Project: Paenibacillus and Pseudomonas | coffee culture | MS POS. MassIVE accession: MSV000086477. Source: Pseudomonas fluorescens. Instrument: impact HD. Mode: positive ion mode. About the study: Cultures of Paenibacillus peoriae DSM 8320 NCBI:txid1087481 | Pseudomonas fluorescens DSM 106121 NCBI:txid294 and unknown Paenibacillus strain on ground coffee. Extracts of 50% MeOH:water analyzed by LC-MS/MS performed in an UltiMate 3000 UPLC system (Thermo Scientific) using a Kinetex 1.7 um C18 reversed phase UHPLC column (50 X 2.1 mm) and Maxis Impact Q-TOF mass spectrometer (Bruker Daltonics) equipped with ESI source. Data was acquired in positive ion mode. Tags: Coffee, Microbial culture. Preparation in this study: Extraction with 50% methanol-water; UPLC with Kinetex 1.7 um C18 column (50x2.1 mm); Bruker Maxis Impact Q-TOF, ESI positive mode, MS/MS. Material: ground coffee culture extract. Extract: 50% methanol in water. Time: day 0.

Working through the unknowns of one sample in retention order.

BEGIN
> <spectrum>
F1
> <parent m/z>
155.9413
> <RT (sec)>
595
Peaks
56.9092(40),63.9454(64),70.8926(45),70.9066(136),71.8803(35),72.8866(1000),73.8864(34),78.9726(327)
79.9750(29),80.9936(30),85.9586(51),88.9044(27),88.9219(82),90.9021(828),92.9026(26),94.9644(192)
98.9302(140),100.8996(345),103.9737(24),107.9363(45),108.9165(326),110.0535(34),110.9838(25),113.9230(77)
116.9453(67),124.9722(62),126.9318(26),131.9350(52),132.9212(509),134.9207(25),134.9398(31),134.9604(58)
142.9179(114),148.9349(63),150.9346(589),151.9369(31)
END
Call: Likely inorganic or metal-containing ion.

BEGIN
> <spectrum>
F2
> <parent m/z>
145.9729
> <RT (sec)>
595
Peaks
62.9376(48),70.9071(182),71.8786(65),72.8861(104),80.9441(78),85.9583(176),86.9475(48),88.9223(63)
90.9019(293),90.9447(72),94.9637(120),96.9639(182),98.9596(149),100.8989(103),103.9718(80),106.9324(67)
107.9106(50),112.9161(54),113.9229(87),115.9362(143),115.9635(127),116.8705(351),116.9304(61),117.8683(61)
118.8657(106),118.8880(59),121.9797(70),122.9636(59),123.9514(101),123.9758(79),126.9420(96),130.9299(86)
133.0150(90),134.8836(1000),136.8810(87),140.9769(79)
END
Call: Likely inorganic or metal-containing ion.

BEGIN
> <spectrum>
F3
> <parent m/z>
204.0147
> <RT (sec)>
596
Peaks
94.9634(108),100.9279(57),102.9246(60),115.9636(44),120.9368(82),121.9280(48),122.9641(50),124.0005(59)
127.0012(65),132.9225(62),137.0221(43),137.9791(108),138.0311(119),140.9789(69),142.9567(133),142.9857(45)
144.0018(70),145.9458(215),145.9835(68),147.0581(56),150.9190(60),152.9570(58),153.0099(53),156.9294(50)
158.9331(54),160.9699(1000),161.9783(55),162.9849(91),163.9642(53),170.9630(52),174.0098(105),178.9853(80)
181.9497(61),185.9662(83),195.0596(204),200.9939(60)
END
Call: Likely inorganic or metal-containing ion.

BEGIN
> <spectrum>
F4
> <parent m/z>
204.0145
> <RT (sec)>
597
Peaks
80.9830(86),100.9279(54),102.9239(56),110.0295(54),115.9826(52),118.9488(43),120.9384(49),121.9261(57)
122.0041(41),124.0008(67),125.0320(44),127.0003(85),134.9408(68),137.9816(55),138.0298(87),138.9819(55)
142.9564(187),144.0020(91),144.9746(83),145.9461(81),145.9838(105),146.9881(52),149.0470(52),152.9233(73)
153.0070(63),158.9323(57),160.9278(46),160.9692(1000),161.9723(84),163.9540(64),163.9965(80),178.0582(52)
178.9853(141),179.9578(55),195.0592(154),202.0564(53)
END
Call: Likely inorganic or metal-containing ion. A better scan would help confirm this.

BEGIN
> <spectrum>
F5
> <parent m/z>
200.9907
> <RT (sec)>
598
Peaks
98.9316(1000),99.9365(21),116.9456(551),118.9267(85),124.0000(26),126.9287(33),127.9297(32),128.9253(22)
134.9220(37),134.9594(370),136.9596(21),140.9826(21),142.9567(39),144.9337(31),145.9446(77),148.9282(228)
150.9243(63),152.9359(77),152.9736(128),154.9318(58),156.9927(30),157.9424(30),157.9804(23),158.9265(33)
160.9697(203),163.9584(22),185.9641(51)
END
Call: Likely inorganic or metal-containing ion.
